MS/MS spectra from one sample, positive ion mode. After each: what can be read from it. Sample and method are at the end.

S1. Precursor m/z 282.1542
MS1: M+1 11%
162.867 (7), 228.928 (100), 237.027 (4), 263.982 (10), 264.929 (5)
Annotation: Ion formula probably C11H24NO7+. This scan alone may not settle the call. Much of the strong signal is not assigned to this ion. RT 1563 s. CE 35.

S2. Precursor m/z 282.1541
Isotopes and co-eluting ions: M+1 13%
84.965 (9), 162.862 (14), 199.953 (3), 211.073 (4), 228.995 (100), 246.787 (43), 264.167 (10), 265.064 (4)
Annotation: Ion formula C11H24NO7+; adduct and structure open. This scan alone may not settle the call. Much of the strong signal is not assigned to this ion. RT 1589 s. CE 35.

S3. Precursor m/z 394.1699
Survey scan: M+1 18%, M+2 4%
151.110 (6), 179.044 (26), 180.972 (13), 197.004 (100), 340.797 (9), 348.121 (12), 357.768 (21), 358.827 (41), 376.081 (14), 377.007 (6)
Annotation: Ion formula probably C16H28NO10+. This scan alone may not settle the call. Much of the strong signal is not assigned to this ion. RT 1569 s. CE 35.

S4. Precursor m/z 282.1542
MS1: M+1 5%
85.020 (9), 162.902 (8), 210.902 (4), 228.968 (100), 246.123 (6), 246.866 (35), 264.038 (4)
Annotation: Ion formula C11H24NO7+; adduct and structure open. This scan alone may not settle the call. Much of the strong signal is not assigned to this ion. RT 1591 s. CE 35.

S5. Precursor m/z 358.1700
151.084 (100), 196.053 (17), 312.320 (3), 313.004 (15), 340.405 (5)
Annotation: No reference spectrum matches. Tentative formulas, best first: C13H28NO10+ (score 0.13, explains 46%). The spectrum may be mixed. RT 1544 s. CE 35.

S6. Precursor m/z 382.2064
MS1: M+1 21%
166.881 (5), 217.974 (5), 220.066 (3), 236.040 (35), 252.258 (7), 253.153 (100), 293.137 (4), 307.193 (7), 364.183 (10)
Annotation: Ion formula C16H32NO9+; adduct and structure open. This scan alone may not settle the call. RT 1657 s. CE 35.

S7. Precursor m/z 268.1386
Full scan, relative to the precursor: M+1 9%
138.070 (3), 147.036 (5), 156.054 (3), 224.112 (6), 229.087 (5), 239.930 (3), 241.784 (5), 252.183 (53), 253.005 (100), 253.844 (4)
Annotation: Ion formula probably C10H22NO7+. This scan alone may not settle the call. Much of the strong signal is not assigned to this ion. RT 1597 s. CE 35.

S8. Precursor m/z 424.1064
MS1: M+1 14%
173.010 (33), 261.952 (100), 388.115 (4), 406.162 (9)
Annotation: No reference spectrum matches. Tentative formulas, best first: C18H22F3KN3OS+ (score 0.12, explains 78%). RT 1587 s. CE 35.

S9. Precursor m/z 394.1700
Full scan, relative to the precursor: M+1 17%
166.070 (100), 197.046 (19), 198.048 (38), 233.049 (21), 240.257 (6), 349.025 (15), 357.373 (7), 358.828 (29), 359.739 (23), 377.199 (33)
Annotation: Ion formula probably C16H28NO10+. This scan alone may not settle the call. RT 1561 s. CE 35.

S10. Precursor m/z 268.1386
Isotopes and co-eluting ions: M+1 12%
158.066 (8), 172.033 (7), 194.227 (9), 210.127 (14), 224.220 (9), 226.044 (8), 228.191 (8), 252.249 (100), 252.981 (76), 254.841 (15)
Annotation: Ion formula probably C10H22NO7+. This scan alone may not settle the call. Much of the strong signal is not assigned to this ion. RT 1599 s. CE 35.

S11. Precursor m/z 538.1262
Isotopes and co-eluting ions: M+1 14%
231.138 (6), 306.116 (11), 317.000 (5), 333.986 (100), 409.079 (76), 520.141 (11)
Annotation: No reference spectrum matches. Tentative formulas, best first: C27H25NO9P+ (score 0.27, explains 86%). RT 1613 s. CE 35.

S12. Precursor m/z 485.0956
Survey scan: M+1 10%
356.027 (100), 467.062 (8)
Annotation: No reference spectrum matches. No confident formula. RT 1603 s. CE 35.

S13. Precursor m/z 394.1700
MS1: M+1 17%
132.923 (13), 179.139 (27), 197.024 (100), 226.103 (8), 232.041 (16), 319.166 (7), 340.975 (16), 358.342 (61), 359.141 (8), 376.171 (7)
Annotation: Ion formula probably C16H28NO10+. This scan alone may not settle the call. Much of the strong signal is not assigned to this ion. RT 1571 s. CE 35.

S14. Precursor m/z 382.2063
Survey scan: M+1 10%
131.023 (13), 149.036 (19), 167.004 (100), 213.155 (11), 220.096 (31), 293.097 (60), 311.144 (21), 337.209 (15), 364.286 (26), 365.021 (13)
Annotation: Ion formula probably C16H32NO9+. This scan alone may not settle the call. Much of the strong signal is not assigned to this ion. RT 1609 s. CE 35.

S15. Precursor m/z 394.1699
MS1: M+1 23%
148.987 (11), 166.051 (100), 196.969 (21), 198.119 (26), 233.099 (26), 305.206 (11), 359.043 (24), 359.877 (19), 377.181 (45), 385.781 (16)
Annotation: Ion formula probably C16H28NO10+. This scan alone may not settle the call. Much of the strong signal is not assigned to this ion. RT 1557 s. CE 35.

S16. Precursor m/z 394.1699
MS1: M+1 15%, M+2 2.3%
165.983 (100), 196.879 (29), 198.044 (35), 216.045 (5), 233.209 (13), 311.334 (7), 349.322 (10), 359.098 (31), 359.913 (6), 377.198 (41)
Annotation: Ion formula probably C16H28NO10+. This scan alone may not settle the call. Much of the strong signal is not assigned to this ion. RT 1563 s. CE 35.

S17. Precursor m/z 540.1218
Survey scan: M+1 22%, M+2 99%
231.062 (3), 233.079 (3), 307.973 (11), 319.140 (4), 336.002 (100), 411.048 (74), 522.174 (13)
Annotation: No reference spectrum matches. No confident formula. RT 1578 s. CE 35.

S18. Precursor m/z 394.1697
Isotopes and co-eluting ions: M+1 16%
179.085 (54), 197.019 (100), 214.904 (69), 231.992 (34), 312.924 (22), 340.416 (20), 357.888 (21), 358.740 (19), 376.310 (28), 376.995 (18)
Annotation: Ion formula probably C16H28NO10+. This scan alone may not settle the call. Much of the strong signal is not assigned to this ion. RT 1595 s. CE 35.

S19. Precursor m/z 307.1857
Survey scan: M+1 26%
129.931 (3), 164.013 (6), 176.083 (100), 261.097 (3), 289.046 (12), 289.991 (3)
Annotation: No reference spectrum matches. Tentative formulas, best first: C13H27N2O6+ (score 0.41, explains 47%). RT 1507 s. CE 35.

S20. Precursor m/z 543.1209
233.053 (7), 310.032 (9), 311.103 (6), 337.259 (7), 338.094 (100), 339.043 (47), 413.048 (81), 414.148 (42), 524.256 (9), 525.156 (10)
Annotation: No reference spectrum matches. Tentative formulas, best first: C29H23N2O7S+ (score 0.10, explains 81%). RT 1519 s. CE 35.

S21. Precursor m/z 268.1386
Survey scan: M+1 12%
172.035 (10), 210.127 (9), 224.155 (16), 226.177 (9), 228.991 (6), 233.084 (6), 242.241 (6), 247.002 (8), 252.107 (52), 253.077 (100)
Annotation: Ion formula probably C10H22NO7+. This scan alone may not settle the call. Much of the strong signal is not assigned to this ion. RT 1596 s. CE 35.

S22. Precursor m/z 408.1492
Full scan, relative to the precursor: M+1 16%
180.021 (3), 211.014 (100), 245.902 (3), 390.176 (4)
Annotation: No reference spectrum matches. No confident formula. RT 1597 s. CE 35.

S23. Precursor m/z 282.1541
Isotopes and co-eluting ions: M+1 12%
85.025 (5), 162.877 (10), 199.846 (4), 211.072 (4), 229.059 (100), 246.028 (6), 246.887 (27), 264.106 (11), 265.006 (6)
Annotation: Ion formula probably C11H24NO7+. This scan alone may not settle the call. Much of the strong signal is not assigned to this ion. RT 1565 s. CE 35.

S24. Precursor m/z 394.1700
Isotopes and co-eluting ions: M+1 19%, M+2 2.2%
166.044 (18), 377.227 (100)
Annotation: Ion formula C16H28NO10+; adduct and structure open. This scan alone may not settle the call. Much of the strong signal is not assigned to this ion. RT 1619 s. CE 35.

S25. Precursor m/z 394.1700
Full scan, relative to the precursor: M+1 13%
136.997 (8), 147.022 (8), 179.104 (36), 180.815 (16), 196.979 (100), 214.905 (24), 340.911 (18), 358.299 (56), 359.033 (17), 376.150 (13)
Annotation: Ion formula C16H28NO10+; adduct and structure open. This scan alone may not settle the call. Much of the strong signal is not assigned to this ion. RT 1620 s. CE 35.

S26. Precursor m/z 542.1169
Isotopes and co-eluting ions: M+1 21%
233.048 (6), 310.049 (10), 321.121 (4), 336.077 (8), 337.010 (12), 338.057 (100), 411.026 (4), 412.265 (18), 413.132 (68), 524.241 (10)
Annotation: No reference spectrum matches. Tentative formulas, best first: C21H25N3O12P+ (score 0.09, explains 78%). RT 1527 s. CE 35.

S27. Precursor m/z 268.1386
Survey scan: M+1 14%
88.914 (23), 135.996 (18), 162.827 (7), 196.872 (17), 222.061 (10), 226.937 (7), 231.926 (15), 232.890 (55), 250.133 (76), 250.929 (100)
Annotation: Ion formula probably C10H22NO7+. Much of the strong signal is not assigned to this ion. RT 1588 s. CE 35.

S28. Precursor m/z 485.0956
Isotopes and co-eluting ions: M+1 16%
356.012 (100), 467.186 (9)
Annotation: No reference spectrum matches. No confident formula. RT 1609 s. CE 35.

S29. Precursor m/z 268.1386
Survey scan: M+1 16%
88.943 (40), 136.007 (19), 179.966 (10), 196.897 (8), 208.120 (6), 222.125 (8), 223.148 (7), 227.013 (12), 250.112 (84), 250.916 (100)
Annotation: Ion formula probably C10H22NO7+. This scan alone may not settle the call. Much of the strong signal is not assigned to this ion. RT 1586 s. CE 35.

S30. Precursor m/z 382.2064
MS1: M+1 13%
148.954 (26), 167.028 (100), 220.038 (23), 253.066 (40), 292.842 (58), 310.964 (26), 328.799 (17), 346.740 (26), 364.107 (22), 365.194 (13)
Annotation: Ion formula C16H32NO9+; adduct and structure open. This scan alone may not settle the call. Much of the strong signal is not assigned to this ion. RT 1635 s. CE 35.

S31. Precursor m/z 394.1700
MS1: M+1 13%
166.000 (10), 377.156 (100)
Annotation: Ion formula C16H28NO10+; adduct and structure open. This scan alone may not settle the call. Much of the strong signal is not assigned to this ion. RT 1621 s. CE 35.

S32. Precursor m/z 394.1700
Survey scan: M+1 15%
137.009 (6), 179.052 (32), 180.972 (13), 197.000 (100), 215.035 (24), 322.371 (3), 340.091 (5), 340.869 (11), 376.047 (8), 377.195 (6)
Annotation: Ion formula C16H28NO10+; adduct and structure open. This scan alone may not settle the call. Much of the strong signal is not assigned to this ion. RT 1622 s. CE 35.

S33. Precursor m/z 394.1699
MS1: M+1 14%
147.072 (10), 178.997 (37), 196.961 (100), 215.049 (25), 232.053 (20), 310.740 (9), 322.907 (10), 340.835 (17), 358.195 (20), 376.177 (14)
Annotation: Ion formula probably C16H28NO10+. This scan alone may not settle the call. Much of the strong signal is not assigned to this ion. RT 1593 s. CE 35.

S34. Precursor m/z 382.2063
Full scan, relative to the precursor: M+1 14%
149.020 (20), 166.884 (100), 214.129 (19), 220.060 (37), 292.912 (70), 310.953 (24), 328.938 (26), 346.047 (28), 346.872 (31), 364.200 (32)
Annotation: Ion formula probably C16H32NO9+. This scan alone may not settle the call. Much of the strong signal is not assigned to this ion. RT 1607 s. CE 35.

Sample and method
Listed for the study as a whole: Petroselinum crispum, blank sample
MS platform: LTQ-FT (Thermo Fisher Scientific)
Sample metadata: cultivar: Paramount; organism: Petroselinum crispum; treatment: greenhouse grown, 34S labeled; tissue: shoot
Project: LC-MS analysis of parsley
Repository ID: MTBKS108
